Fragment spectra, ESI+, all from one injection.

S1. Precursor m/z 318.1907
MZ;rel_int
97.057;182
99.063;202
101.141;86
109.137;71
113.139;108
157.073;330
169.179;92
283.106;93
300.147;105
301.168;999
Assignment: Tentative composition C15H28NO6+. A better scan would help confirm this. Retention time: 1.8 min.

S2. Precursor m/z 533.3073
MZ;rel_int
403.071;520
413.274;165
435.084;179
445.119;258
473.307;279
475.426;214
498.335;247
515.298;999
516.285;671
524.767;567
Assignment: Tentative composition C28H46NaO8+. A better scan would help confirm this. Some main peaks are unassigned, so the spectrum may be mixed. Retention time: 1.9 min.

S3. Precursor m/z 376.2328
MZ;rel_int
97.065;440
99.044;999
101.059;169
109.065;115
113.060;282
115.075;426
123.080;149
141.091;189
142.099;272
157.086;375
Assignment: Formula candidates: C18H34NO7+ (score 0.64, explains 94%). If C18H34NO7+: peaks explained: 157.086 C8H13O3+, 141.091 C8H13O2+, 123.080 C8H11O+, 115.075 C6H11O2+, 113.060 C6H9O2+, 109.065 C7H9O+, 101.059 C5H9O2+, 99.044 C5H7O2+, 97.065 C6H9O+. Retention time: 1.9 min.

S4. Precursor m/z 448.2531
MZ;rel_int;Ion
97.065;999;C6H9O+
99.044;657;C5H7O2+
101.060;283;C5H9O2+
109.065;367;C7H9O+
111.080;220;C7H11O+
113.060;323;C6H9O2+
115.075;696;C6H11O2+
123.080;319;C8H11O+
131.070;337;C6H11O3+
169.086;759;C9H13O3+
Assignment: Tentative composition C21H38NO9+. (p = 0.59). Retention time: 1.9 min.

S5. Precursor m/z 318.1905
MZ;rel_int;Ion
95.085;57;C7H11+
97.065;398;C6H9O+
99.044;999;C5H7O2+
101.059;137;C5H9O2+
113.060;106;C6H9O2+
115.075;358;C6H11O2+
123.080;78;C8H11O+
141.091;69;C8H13O2+
157.086;425;C8H13O3+
169.086;73;C9H13O3+
Assignment: Likely formula C15H24O6 ([M+NH4]+, ion C15H28NO6+). (p = 0.87). Retention time: 2.0 min.
Ranked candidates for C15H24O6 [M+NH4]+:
  CC=COC1C(C2COC(C)(C)O2)OC2OC(C)(C)OC21 0.11
  other 0.89

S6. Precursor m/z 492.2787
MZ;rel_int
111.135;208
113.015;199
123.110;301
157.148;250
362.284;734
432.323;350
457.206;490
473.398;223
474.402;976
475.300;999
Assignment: The ion is C23H42NO10+. A better scan would help confirm this. Some main peaks are unassigned, so the spectrum may be mixed. Retention time: 2.0 min.

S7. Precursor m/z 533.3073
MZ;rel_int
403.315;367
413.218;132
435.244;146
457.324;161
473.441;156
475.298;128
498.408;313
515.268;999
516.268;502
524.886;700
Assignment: Tentative composition C28H46NaO8+. A better scan would help confirm this. Some main peaks are unassigned, so the spectrum may be mixed. Retention time: 2.1 min.

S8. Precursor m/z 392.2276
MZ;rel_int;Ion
97.065;999;C6H9O+
99.044;973;C5H7O2+
101.060;515;C5H9O2+
111.080;332;C7H11O+
113.060;894;C6H9O2+
115.076;478;C6H11O2+
123.081;329;C8H11O+
131.071;411;C6H11O3+
141.091;283;C8H13O2+
374.265;382;
Assignment: Tentative composition C18H34NO8+. (p = 0.64). Retention time: 2.1 min.

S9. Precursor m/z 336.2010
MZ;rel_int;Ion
97.064;360;C6H9O+
99.044;474;C5H7O2+
123.081;247;C8H11O+
131.070;336;C6H11O3+
138.091;487;C8H12NO+
164.106;412;C10H14NO+
204.139;581;C13H18NO+
222.149;792;C13H20NO2+
318.204;999;
318.236;353;
Assignment: Tentative composition C15H30NO7+. Another ion of the same compound would help confirm this. (p = 0.82). Retention time: 2.1 min.

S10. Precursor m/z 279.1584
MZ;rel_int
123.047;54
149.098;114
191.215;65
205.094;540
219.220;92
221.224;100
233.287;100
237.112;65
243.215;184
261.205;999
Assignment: The ion is C16H23O4+. A better scan would help confirm this. Some main peaks are unassigned, so the spectrum may be mixed. Retention time: 2.1 min.

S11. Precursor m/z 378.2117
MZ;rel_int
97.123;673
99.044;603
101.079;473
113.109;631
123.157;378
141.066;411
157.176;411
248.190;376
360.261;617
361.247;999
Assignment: Fragments with one fitting formula: 141.066 C6H9N2O2+, 99.044 C5H7O2+. Retention time: 2.2 min.

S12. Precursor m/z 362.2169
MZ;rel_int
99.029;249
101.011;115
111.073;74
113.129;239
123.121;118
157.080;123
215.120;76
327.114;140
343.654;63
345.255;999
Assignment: The ion is C17H32NO7+. A better scan would help confirm this. Some main peaks are unassigned, so the spectrum may be mixed. Retention time: 2.2 min.

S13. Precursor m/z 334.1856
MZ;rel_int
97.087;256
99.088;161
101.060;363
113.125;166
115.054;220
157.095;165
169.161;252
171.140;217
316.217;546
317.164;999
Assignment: Fragments with one fitting formula: 115.054 C9H7+, 101.060 C5H9O2+. Retention time: 2.2 min.

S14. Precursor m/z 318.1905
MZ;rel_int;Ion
95.085;62;C7H11+
97.065;408;C6H9O+
99.044;999;C5H7O2+
101.060;145;C5H9O2+
113.059;150;C6H9O2+
115.075;343;C6H11O2+
123.080;86;C8H11O+
141.091;64;C8H13O2+
157.086;359;C8H13O3+
169.086;54;C9H13O3+
Assignment: Likely formula C15H24O6 ([M+NH4]+, ion C15H28NO6+). (p = 0.88). Retention time: 2.2 min.
Ranked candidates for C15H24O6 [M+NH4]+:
  CC=COC1C(C2COC(C)(C)O2)OC2OC(C)(C)OC21 0.11
  other 0.89

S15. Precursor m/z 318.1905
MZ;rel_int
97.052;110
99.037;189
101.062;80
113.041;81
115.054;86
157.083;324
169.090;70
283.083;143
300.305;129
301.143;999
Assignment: The ion is C15H28NO6+. A better scan would help confirm this. Some main peaks are unassigned, so the spectrum may be mixed. Retention time: 2.2 min.

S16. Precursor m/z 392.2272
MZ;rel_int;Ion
97.065;783;C6H9O+
99.044;929;C5H7O2+
101.060;513;C5H9O2+
109.064;232;C7H9O+
113.060;999;C6H9O2+
115.075;515;C6H11O2+
123.080;476;C8H11O+
141.091;260;C8H13O2+
164.107;410;C10H14NO+
374.238;442;
Assignment: Tentative composition C18H34NO8+. (p = 0.64). Retention time: 2.3 min.

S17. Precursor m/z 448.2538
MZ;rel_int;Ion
97.065;999;C6H9O+
99.044;716;C5H7O2+
101.060;355;C5H9O2+
109.065;345;C7H9O+
111.080;234;C7H11O+
113.060;551;C6H9O2+
115.075;879;C6H11O2+
123.080;443;C8H11O+
131.070;379;C6H11O3+
169.086;799;C9H13O3+
Assignment: Tentative composition C21H38NO9+. (p = 0.59). Retention time: 2.3 min.

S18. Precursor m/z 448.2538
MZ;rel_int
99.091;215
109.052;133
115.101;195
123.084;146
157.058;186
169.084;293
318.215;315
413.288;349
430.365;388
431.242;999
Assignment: Fragments with one fitting formula: 99.091 C5H11N2+. Retention time: 2.3 min.

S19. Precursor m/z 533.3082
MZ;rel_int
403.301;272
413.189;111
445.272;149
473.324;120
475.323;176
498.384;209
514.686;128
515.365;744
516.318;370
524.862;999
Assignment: Tentative composition C28H46NaO8+. A better scan would help confirm this. Some main peaks are unassigned, so the spectrum may be mixed. Retention time: 2.3 min.

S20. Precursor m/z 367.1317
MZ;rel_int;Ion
90.055;70;C3H8NO2+
116.071;63;C5H10NO2+
160.043;999;C6H10NO2S+ (piece *C1NC(C(=O)O)C(C)(C)S1)
176.071;65;C10H10NO2+
200.038;64;C8H10NO3S+
208.097;76;C11H14NO3+ (piece *C(NC(=O)Cc1ccccc1)C(=O)OC)
217.064;475;
220.043;184;C11H10NO2S+
234.058;84;C12H12NO2S+
335.106;293;C16H19N2O4S+
Assignment: Likely COC(=O)C(NC(=O)Cc1ccccc1)C1NC(C(=O)O)C(C)(C)S1 (C17H22N2O5S, [M+H]+). Likely class: Carboxylic acids and derivatives. (p = 0.72). Retention time: 2.3 min.
Ranked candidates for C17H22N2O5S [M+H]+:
  COC(=O)C(NC(=O)Cc1ccccc1)C1NC(C(=O)O)C(C)(C)S1 0.72
  other 0.28

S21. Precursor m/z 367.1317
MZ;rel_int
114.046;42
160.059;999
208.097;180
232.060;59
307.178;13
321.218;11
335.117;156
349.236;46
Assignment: The ion is C17H23N2O5S+. A better scan would help confirm this. Retention time: 2.3 min.

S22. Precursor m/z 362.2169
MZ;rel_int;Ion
99.080;248;C6H11O+
101.136;77;
111.086;94;
113.121;140;
115.156;79;
123.118;92;
157.147;186;
327.285;90;
344.252;354;
345.191;999;C17H29O7+
Assignment: Likely formula C17H28O7 ([M+NH4]+, ion C17H32NO7+). A better scan would help confirm this. (p = 0.74). Retention time: 2.4 min.

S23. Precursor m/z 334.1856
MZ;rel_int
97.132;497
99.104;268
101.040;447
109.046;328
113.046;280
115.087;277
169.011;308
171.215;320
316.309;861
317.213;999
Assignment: Tentative composition C15H28NO7+. The call may need more than this one scan. Some main peaks are unassigned, so the spectrum may be mixed. Retention time: 2.4 min.

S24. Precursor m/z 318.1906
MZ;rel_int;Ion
97.065;484;C6H9O+
99.044;999;C5H7O2+
101.060;118;C5H9O2+
109.064;67;C7H9O+
113.060;102;C6H9O2+
115.075;354;C6H11O2+
123.080;73;C8H11O+
125.060;77;C7H9O2+
141.091;84;C8H13O2+
157.086;372;C8H13O3+
Assignment: Likely formula C15H24O6 ([M+NH4]+, ion C15H28NO6+). (p = 0.88). Retention time: 2.4 min.
Ranked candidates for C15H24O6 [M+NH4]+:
  CC=COC1C(C2COC(C)(C)O2)OC2OC(C)(C)OC21 0.11
  other 0.89

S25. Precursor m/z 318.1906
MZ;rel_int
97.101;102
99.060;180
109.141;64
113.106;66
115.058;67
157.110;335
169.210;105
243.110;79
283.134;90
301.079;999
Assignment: The ion is C15H28NO6+. A better scan would help confirm this. Some main peaks are unassigned, so the spectrum may be mixed. Retention time: 2.4 min.

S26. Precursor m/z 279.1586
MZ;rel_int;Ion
109.101;223;C8H13+
123.080;207;C8H11O+
137.096;526;C9H13O+
139.112;172;C9H15O+
149.023;678;C8H5O3+
151.112;223;C10H15O+
261.148;176;C16H21O3+
261.185;210;
261.222;335;
279.158;999;precursor
Assignment: Likely formula C16H22O4 ([M+H]+, ion C16H23O4+). Likely class: Benzene and substituted derivatives. (p = 0.82). Retention time: 2.4 min.
Ranked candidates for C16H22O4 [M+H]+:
  Dibutyl phthalate, CCCCOC(=O)c1ccccc1C(=O)OCCCC 0.26
  MEHP, CCCCC(CC)COC(=O)c1ccccc1C(=O)O 0.09
  Diisobutyl phthalate, CC(C)COC(=O)c1ccccc1C(=O)OCC(C)C 0.08
  Octyl hydrogen phthalate, CCCCCCCCOC(=O)c1ccccc1C(=O)O 0.04
  other 0.53

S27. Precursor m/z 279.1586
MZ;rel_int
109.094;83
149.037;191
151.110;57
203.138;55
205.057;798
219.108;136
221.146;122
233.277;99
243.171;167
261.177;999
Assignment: The ion is C16H23O4+. A better scan would help confirm this. Some main peaks are unassigned, so the spectrum may be mixed. Retention time: 2.5 min.

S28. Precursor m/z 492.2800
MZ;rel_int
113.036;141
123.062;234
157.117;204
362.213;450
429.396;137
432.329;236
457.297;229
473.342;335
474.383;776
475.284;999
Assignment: The ion is C23H42NO10+. A better scan would help confirm this. Some main peaks are unassigned, so the spectrum may be mixed. Retention time: 2.5 min.

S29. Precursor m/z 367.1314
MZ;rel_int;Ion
114.037;56;C5H8NS+
116.071;70;C5H10NO2+
160.043;999;C6H10NO2S+ (piece *C1NC(C(=O)O)C(C)(C)S1)
176.071;64;C10H10NO2+
200.038;65;C8H10NO3S+
208.097;72;C11H14NO3+ (piece *C(NC(=O)Cc1ccccc1)C(=O)OC)
217.064;474;
220.043;181;C11H10NO2S+
234.058;80;C12H12NO2S+
335.106;269;C16H19N2O4S+
Assignment: Likely COC(=O)C(NC(=O)Cc1ccccc1)C1NC(C(=O)O)C(C)(C)S1 (C17H22N2O5S, [M+H]+). Likely class: Carboxylic acids and derivatives. (p = 0.72). Retention time: 2.5 min.
Ranked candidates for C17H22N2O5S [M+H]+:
  COC(=O)C(NC(=O)Cc1ccccc1)C1NC(C(=O)O)C(C)(C)S1 0.72
  other 0.28

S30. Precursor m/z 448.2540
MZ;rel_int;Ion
97.065;999;C6H9O+
99.044;904;C5H7O2+
101.059;385;C5H9O2+
113.060;633;C6H9O2+
115.075;904;C6H11O2+
123.080;306;C8H11O+
131.071;335;C6H11O3+
169.086;914;C9H13O3+
318.190;292;C15H28NO6+
448.259;400;precursor
Assignment: Tentative composition C21H38NO9+. (p = 0.59). Retention time: 2.5 min.

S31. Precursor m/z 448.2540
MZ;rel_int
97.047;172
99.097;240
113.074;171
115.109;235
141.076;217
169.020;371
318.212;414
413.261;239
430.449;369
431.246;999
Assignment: Unassigned. Retention time: 2.5 min.

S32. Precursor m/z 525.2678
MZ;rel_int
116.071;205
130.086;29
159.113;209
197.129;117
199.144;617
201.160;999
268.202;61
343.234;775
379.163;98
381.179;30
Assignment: Fragments with one fitting formula: 159.113 C7H15N2O2+, 116.071 C5H10NO2+. Retention time: 2.5 min.

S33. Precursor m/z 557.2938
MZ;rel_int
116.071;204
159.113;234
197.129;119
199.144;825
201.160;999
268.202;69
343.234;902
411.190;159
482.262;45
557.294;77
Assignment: Fragments with one fitting formula: 159.113 C7H15N2O2+, 116.071 C5H10NO2+. Formula candidates: C27H42N4NaO7+ (score 0.16, explains 100%). Retention time: 2.6 min.

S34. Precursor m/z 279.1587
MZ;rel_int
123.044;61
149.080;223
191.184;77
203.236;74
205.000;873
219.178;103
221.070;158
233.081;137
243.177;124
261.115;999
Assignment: The ion is C16H23O4+. A better scan would help confirm this. Some main peaks are unassigned, so the spectrum may be mixed. Retention time: 2.6 min.

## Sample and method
Sample origin: Homo sapiens
Mass spectrometer: LTQ Orbitrap Velos
This injection: treatment: Ebola virus infection; material: hepatocarcinoma cell line cells; extract: chloroform/methanol lipid phase (MPLEx); time: 8 h; method: lipidomics LC-MS/MS positive mode, LTQ Orbitrap Velos
Project: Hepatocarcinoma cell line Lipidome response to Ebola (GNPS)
Keywords: omics, lipidomics, Ebola
